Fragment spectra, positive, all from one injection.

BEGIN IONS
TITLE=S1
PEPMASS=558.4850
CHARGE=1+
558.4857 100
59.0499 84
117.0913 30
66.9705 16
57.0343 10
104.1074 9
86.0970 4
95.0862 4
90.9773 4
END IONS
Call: Likely the lipid Cer 34:2;O2 (C34H65NO3, [M+Na]+). Another ion of the same compound would help confirm this. Estimated probability 0.81. tR 61.5 min.
Annotated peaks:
558.4857: C34H65NNaO3+ (precursor)
117.0913: C6H13O2+
104.1074: C5H14NO+
95.0862: C7H11+
86.0970: C5H12N+
59.0499: C3H7O+
57.0343: C3H5O+

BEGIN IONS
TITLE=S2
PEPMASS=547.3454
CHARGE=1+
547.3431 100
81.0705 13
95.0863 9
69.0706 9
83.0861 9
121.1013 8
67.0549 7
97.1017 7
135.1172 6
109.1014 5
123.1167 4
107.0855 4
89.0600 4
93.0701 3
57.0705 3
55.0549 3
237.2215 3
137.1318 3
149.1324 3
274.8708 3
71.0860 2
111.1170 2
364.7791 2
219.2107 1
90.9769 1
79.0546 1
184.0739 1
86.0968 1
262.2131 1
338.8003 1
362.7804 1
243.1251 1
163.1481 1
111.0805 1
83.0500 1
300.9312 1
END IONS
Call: Small ions: 149.1324 C11H17+, 135.1172 C10H15+, 123.1167 C9H15+, 121.1013 C9H13+, 111.1170 C8H15+, 111.0805 C7H11O+, 109.1014 C8H13+, 107.0855 C8H11+, 97.1017 C7H13+, 95.0863 C7H11+, 93.0701 C7H9+, 89.0600 C4H9O2+, 86.0968 C5H12N+, 83.0861 C6H11+, 81.0705 C6H9+, 79.0546 C6H7+, 71.0860 C5H11+, 69.0706 C5H9+, 67.0549 C5H7+, 57.0705 C4H9+, 55.0549 C4H7+. Possible markers: 89.0600 (polyethylene glycol unit). Ranked ion formulas (unconfirmed): C32H51O5S+ (score 0.35, explains 93%); C26H52NaO10+ (score 0.10, explains 93%). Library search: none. tR 61.5 min.

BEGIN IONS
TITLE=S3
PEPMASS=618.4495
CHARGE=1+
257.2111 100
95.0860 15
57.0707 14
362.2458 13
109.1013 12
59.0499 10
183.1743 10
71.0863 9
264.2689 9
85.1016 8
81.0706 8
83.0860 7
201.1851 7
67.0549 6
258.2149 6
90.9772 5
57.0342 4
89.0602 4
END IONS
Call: A weak lead: PE O-28:2, C33H64NO7P, [M+H]+. Estimated probability 0.67. tR 61.4 min.
Annotated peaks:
362.2458: C18H37NO4P+
264.2689: C18H34N+
257.2111: C15H29O3+
201.1851: C12H25O2+
183.1743: C12H23O+
109.1013: C8H13+
95.0860: C7H11+
85.1016: C6H13+
83.0860: C6H11+
81.0706: C6H9+
71.0863: C5H11+
67.0549: C5H7+
59.0499: C3H7O+
57.0707: C4H9+
57.0342: C3H5O+

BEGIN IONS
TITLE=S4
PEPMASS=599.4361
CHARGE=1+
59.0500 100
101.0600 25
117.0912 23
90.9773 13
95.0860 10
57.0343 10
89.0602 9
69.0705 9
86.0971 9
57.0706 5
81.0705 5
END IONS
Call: Tentatively CC(O)COC(C)COC(C)COC(C)COC(C)COCC(C)OCC(C)OCC(C)OCC(C)OCC(C)O or a related isomer (C30H62O11, [M+H]+). Estimated probability 0.52. tR 61.5 min.
Annotated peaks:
117.0912: C6H13O2+
101.0600: C5H9O2+
95.0860: C7H11+
89.0602: C4H9O2+
81.0705: C6H9+
69.0705: C5H9+
59.0500: C3H7O+
57.0706: C4H9+
57.0343: C3H5O+
Ranked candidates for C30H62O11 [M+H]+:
PPG (10), CC(O)COC(C)COC(C)COC(C)COC(C)COC(C)COC(C)COC(C)COC(C)COC(C)CO (30%)
CC(O)COC(C)COC(C)COC(C)COC(C)COCC(C)OCC(C)OCC(C)OCC(C)OCC(C)O (13%)
other (57%)

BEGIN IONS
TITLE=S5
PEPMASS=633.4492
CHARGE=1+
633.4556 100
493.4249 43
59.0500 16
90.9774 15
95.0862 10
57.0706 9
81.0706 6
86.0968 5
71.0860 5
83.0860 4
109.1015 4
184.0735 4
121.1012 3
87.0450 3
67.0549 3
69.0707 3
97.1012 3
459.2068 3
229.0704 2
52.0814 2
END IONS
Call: Small ions: 121.1012 C9H13+, 109.1015 C8H13+, 97.1012 C7H13+, 95.0862 C7H11+, 86.0968 C5H12N+, 83.0860 C6H11+, 81.0706 C6H9+, 71.0860 C5H11+, 67.0549 C5H7+, 57.0706 C4H9+. No confident formula. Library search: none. tR 61.4 min.

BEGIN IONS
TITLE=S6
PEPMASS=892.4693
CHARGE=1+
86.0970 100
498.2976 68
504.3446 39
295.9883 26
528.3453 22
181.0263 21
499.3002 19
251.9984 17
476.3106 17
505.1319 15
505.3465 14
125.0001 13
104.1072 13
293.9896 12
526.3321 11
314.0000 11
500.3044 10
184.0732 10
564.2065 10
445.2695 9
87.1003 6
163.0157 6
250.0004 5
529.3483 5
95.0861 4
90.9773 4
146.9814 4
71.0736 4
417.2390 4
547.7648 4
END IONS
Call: Small ions: 104.1072 C5H14NO+, 86.0970 C5H12N+. No confident formula. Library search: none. tR 61.5 min.

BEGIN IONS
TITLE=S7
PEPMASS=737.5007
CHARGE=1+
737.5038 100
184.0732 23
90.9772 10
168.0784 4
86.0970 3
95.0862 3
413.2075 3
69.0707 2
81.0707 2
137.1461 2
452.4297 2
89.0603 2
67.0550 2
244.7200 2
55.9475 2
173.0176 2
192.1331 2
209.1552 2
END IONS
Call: Small ions: 95.0862 C7H11+, 89.0603 C4H9O2+, 86.0970 C5H12N+, 69.0707 C5H9+, 67.0550 C5H7+. No confident formula. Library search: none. tR 61.5 min.

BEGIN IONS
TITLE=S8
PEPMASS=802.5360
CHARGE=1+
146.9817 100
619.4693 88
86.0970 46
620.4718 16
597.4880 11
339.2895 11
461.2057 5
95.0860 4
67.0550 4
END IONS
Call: Tentative composition C44H78NNaO8P+. Class: Glycerophospholipids. Estimated probability 0.78. tR 61.4 min.
Annotated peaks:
619.4693: C32H69NaO7P+
339.2895: C21H39O3+
146.9817: C2H5NaO4P+
95.0860: C7H11+
86.0970: C5H12N+
67.0550: C5H7+

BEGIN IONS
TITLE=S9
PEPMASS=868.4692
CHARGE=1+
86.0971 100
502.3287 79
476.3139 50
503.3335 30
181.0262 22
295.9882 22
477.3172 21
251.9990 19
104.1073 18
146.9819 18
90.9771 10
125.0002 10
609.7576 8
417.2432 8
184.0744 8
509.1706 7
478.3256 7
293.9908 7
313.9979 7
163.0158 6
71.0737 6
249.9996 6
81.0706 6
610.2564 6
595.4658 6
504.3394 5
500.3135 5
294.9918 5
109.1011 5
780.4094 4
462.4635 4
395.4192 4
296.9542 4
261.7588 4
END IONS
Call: Small ions: 104.1073 C5H14NO+, 86.0971 C5H12N+, 81.0706 C6H9+. Possible markers: 104.1073 (choline). No confident formula. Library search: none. tR 61.6 min.

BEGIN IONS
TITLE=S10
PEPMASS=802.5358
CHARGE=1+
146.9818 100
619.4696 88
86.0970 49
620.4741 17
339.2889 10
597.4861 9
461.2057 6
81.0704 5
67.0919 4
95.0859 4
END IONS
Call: Tentative composition C44H78NNaO8P+. Estimated probability 0.78. tR 61.6 min.
Annotated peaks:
339.2889: C19H40NaO3+
146.9818: C2H5NaO4P+
95.0859: C7H11+
86.0970: C5H12N+
81.0704: C6H9+

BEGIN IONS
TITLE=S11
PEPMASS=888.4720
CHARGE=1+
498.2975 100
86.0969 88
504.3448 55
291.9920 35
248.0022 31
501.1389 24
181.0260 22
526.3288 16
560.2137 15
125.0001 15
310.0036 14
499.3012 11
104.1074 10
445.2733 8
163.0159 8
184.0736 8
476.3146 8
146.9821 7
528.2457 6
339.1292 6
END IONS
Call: Small ions: 104.1074 C5H14NO+, 86.0969 C5H12N+. No confident formula. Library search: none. tR 61.4 min.

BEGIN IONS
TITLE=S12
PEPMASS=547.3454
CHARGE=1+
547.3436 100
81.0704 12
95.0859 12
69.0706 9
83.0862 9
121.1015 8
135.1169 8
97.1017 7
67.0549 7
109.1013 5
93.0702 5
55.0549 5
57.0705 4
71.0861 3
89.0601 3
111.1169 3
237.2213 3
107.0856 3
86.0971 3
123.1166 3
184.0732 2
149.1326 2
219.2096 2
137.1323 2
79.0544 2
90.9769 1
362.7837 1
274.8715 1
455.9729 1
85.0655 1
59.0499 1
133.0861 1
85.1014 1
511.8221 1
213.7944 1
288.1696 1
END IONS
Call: Small ions: 149.1326 C11H17+, 135.1169 C10H15+, 133.0861 C6H13O3+, 121.1015 C9H13+, 111.1169 C8H15+, 109.1013 C8H13+, 107.0856 C8H11+, 97.1017 C7H13+, 95.0859 C7H11+, 93.0702 C7H9+, 89.0601 C4H9O2+, 86.0971 C5H12N+, 85.1014 C6H13+, 85.0655 C5H9O+, 83.0862 C6H11+, 81.0704 C6H9+, 79.0544 C6H7+, 71.0861 C5H11+, 69.0706 C5H9+, 67.0549 C5H7+, 59.0499 C3H7O+, 57.0705 C4H9+, 55.0549 C4H7+. Possible markers: 89.0601 (polyethylene glycol unit). No confident formula. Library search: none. tR 61.4 min.

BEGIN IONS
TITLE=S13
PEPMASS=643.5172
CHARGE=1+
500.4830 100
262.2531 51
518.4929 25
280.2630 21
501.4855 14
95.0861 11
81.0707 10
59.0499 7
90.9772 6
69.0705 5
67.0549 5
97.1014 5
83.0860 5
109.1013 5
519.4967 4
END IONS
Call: Tentatively CCCCCCCCCC=CCCC=CC(O)C(COP(=O)(O)CCN)NC(=O)CCCCCCCCCCCCCCC or a related isomer (C36H71N2O5P, [M+H]+). Estimated probability 0.52. tR 61.5 min.
Annotated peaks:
500.4830: C34H62NO+
262.2531: C18H32N+
109.1013: C8H13+
97.1014: C7H13+
95.0861: C7H11+
83.0860: C6H11+
81.0707: C6H9+
69.0705: C5H9+
67.0549: C5H7+
59.0499: C3H7O+
Ranked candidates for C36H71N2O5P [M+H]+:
CCCCCCCCCC=CCCC=CC(O)C(COP(=O)(O)CCN)NC(=O)CCCCCCCCCCCCCCC (28%)
other (72%)

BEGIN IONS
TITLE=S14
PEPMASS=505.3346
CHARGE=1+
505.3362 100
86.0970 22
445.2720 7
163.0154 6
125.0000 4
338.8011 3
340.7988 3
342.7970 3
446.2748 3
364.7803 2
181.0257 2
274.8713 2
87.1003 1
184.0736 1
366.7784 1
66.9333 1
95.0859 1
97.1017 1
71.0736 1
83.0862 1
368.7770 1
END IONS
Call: Small ions: 95.0859 C7H11+, 86.0970 C5H12N+. No confident formula. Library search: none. tR 61.5 min.

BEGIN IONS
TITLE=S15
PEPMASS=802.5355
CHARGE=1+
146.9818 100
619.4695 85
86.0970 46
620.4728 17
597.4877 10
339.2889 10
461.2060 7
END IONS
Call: Tentative composition C44H78NNaO8P+. Estimated probability 0.78. tR 61.5 min.
Annotated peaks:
339.2889: C19H40NaO3+
146.9818: C2H5NaO4P+
86.0970: C5H12N+

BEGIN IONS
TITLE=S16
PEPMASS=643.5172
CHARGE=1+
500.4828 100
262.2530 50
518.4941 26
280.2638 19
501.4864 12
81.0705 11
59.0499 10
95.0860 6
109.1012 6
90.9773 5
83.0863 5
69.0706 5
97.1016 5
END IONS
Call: Tentatively CCCCCCCCCC=CCCC=CC(O)C(COP(=O)(O)CCN)NC(=O)CCCCCCCCCCCCCCC or a related isomer (C36H71N2O5P, [M+H]+). Estimated probability 0.52. tR 61.6 min.
Annotated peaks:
518.4941: C34H64NO2+
500.4828: C34H62NO+
280.2638: C18H34NO+
262.2530: C18H32N+
109.1012: C8H13+
97.1016: C7H13+
95.0860: C7H11+
83.0863: C6H11+
81.0705: C6H9+
69.0706: C5H9+
59.0499: C3H7O+
Ranked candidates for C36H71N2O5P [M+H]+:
CCCCCCCCCC=CCCC=CC(O)C(COP(=O)(O)CCN)NC(=O)CCCCCCCCCCCCCCC (28%)
other (72%)

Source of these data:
Organism: Vulcanidas insolatus
MS platform: Q Exactive
Preparation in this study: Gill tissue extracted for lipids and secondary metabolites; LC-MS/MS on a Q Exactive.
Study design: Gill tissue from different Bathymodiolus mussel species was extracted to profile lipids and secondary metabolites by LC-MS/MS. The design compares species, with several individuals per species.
Sample metadata: material: gill tissue
Project: Bathymodiolus comp
MassIVE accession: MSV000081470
